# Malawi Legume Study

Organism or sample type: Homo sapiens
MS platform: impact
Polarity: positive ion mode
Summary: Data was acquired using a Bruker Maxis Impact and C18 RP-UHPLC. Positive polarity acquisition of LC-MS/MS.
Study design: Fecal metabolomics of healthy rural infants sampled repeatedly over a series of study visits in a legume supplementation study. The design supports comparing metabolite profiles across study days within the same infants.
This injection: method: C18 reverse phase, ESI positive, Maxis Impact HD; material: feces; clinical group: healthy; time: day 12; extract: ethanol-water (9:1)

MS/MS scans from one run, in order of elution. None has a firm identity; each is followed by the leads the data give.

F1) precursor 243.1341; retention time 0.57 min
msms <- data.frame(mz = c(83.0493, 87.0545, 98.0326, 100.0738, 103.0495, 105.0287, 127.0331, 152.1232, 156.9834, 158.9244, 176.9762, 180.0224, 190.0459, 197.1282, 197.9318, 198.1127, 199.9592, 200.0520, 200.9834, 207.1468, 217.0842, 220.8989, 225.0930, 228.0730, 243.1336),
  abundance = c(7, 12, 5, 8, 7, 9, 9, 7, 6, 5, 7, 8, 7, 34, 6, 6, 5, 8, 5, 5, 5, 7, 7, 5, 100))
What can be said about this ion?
The ion is C11H19N2O4+. This scan alone may not settle the call.

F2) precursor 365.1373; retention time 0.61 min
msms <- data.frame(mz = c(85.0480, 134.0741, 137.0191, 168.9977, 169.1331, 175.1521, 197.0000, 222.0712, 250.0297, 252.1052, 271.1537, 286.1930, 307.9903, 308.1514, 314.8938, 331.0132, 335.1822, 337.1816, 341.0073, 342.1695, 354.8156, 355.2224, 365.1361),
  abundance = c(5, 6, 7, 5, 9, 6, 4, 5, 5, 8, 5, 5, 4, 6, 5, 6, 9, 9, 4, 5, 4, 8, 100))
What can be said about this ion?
Ion formula probably C20H22NaO5+. Another ion of the same compound would help confirm this.

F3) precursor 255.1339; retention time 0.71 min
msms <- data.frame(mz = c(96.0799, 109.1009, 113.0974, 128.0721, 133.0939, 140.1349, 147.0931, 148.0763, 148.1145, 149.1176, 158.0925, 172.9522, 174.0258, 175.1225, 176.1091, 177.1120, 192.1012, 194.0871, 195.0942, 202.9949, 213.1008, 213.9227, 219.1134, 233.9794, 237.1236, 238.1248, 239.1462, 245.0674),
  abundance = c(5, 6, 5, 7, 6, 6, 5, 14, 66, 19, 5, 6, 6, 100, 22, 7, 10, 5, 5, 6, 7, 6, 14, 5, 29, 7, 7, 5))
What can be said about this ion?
[M+H]+ of C12H18N2O4; best candidate, uncertain: pyrraline, NC(CCCCn1c(C=O)ccc1CO)C(=O)O.
Ranked candidates for C12H18N2O4 [M+H]+: pyrraline, NC(CCCCn1c(C=O)ccc1CO)C(=O)O 0.63 | other 0.37
Peaks: 237.1236: C12H17N2O3+ (loss of H2O) | 219.1134: C12H15N2O2+ (loss of 2 H2O) | 192.1012: C11H14NO2+ (loss of CH5NO2) | 176.1091: C11H14NO+ (loss of CH5NO3) | 175.1225: C11H15N2+ (loss of CH4O4) | 148.1145: C10H14N+ | 148.0763: C9H10NO+ | 147.0931: C9H11N2+ | 128.0721: C6H10NO2+ | 113.0974: C7H13O+ | 109.1009: C8H13+ | 96.0799: C6H10N+

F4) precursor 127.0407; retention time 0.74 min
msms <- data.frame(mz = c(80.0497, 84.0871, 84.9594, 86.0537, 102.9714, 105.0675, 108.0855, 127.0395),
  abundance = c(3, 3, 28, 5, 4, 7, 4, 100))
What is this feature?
Ion formula probably C6H7O3+. This scan alone may not settle the call.

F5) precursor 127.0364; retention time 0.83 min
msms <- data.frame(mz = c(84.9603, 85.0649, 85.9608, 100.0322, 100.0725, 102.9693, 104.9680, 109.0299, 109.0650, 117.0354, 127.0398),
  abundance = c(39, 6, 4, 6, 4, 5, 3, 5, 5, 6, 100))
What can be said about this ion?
Reads as inorganic or metal-containing ion. This scan alone may not settle the call.

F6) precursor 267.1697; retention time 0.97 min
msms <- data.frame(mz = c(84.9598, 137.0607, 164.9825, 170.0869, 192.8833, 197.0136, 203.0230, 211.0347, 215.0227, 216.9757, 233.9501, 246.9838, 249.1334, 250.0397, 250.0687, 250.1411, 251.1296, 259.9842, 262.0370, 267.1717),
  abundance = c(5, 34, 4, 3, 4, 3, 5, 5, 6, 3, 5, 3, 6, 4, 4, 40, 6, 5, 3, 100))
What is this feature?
Ion formula probably C14H23N2O3+. This scan alone may not settle the call.

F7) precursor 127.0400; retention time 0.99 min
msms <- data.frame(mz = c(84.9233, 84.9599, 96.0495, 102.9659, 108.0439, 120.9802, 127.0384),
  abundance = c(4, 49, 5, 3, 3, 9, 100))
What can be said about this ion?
Reads as inorganic or metal-containing ion.

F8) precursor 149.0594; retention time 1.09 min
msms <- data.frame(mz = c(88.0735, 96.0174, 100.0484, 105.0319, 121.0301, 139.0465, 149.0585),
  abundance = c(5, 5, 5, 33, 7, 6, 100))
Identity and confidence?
The ion is C9H9O2+. This scan alone may not settle the call.

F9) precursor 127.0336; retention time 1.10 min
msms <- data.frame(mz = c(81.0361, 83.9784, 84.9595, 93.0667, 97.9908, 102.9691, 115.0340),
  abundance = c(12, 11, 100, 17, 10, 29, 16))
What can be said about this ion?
Reads as inorganic or metal-containing ion. This scan alone may not settle the call.

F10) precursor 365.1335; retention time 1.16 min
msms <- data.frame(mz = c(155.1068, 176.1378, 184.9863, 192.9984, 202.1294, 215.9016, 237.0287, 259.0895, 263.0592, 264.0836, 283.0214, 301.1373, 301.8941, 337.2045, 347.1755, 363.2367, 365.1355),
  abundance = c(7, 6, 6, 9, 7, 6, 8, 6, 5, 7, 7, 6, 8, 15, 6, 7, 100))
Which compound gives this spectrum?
The ion is C20H22NaO5+. Another ion of the same compound would help confirm this.

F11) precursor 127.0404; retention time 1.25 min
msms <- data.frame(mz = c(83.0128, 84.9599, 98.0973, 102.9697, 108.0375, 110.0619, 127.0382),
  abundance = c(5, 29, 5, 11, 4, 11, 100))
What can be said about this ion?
Reads as inorganic or metal-containing ion.

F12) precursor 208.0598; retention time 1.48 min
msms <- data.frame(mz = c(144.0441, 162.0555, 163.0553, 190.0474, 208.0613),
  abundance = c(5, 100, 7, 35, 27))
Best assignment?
C10H10NO4+; most likely C10H9NO4 as [M+H]+. No structure assigned. This scan alone may not settle the call.
Peaks: 208.0613: precursor | 162.0555: C9H8NO2+ (loss of CH2O2) | 144.0441: C9H6NO+ (loss of CH2O2 + H2O)

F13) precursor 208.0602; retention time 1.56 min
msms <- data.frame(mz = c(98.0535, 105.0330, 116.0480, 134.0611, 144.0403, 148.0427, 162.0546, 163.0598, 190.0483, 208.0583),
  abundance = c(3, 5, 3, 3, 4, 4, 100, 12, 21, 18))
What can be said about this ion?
C10H10NO4+; most likely C10H9NO4 as [M+H]+. No structure assigned. This scan alone may not settle the call.
Ranked candidates for C10H9NO4 [M+H]+: 2-(6-hydroxy-2-oxo-1,3-dihydroindol-3-yl)acetic acid, O=C(O)CC1C(=O)Nc2cc(O)ccc21 0.15 | 2-(5-hydroxy-2-oxo-1,3-dihydroindol-3-yl)acetic acid, O=C(O)CC1C(=O)Nc2ccc(O)cc21 (in silico) 0.06 | other 0.79
Peaks: 162.0546: C9H8NO2+ (loss of CH2O2) | 105.0330: C7H5O+

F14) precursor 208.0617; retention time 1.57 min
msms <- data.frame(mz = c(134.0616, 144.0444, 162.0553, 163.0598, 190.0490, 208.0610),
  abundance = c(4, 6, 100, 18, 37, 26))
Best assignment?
C10H10NO4+; most likely C10H9NO4 as [M+H]+. No structure assigned. This scan alone may not settle the call.
Peaks: 208.0610: precursor | 190.0490: C10H8NO3+ (loss of H2O) | 162.0553: C9H8NO2+ (loss of CH2O2) | 144.0444: C9H6NO+ (loss of CH2O2 + H2O) | 134.0616: C8H8NO+ (loss of C2H2O3)

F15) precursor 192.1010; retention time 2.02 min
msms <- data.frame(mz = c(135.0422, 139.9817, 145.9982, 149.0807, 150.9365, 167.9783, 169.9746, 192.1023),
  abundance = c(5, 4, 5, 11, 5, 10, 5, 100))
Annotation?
The ion is C11H14NO2+. This scan alone may not settle the call.

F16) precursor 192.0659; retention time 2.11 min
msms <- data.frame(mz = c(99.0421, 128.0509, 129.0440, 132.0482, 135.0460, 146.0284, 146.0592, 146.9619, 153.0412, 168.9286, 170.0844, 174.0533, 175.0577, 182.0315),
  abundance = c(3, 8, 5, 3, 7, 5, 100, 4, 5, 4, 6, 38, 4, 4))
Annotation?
[M+H]+ of C10H9NO3; best candidate, uncertain: (2-oxo-2,3-dihydro-1H-indol-3-yl)acetic acid, O=C(O)CC1C(O)=Nc2ccccc21. This scan alone may not settle the call.
Ranked candidates for C10H9NO3 [M+H]+: (2-oxo-2,3-dihydro-1H-indol-3-yl)acetic acid, O=C(O)CC1C(O)=Nc2ccccc21 0.57 | 5-hydroxyindole-3-acetic acid, O=C(O)Cc1c[nH]c2ccc(O)cc12 0.04 | other 0.39
Peaks: 146.0592: C9H8NO+ (loss of CH2O2) | 135.0460: C8H7O2+ (loss of C2H3NO) | 128.0509: C9H6N+ (loss of CH2O2 + H2O)

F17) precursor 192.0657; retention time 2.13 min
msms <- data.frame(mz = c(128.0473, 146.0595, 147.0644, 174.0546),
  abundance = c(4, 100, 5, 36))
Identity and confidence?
[M+H]+ of C10H9NO3; best candidate, uncertain: (2-oxo-2,3-dihydro-1H-indol-3-yl)acetic acid, O=C(O)CC1C(O)=Nc2ccccc21. This scan alone may not settle the call.
Ranked candidates for C10H9NO3 [M+H]+: (2-oxo-2,3-dihydro-1H-indol-3-yl)acetic acid, O=C(O)CC1C(O)=Nc2ccccc21 0.57 | 5-hydroxyindole-3-acetic acid, O=C(O)Cc1c[nH]c2ccc(O)cc12 0.04 | other 0.39
Peaks: 174.0546: C10H8NO2+ (loss of H2O) | 146.0595: C9H8NO+ (loss of CH2O2)

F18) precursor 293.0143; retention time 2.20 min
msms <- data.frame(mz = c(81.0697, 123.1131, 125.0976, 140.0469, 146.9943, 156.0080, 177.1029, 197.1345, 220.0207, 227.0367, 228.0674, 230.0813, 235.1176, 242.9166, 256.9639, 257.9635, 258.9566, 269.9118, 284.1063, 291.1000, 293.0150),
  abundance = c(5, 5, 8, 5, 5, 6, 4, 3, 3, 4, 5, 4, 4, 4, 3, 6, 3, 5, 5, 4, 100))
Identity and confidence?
Ion formula probably C9H10N4NaO2S2+. This scan alone may not settle the call.

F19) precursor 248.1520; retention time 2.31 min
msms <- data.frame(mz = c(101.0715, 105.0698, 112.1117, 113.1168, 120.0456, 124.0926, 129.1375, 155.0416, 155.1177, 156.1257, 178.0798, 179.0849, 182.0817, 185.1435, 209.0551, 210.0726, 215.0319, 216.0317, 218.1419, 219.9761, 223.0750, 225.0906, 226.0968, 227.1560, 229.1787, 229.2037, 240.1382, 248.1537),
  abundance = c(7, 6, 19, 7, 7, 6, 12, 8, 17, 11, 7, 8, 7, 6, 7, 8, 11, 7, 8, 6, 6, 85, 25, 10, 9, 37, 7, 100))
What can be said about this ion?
Small ions: 129.1375 C7H17N2+, 112.1117 C7H14N+, 101.0715 C4H9N2O+.
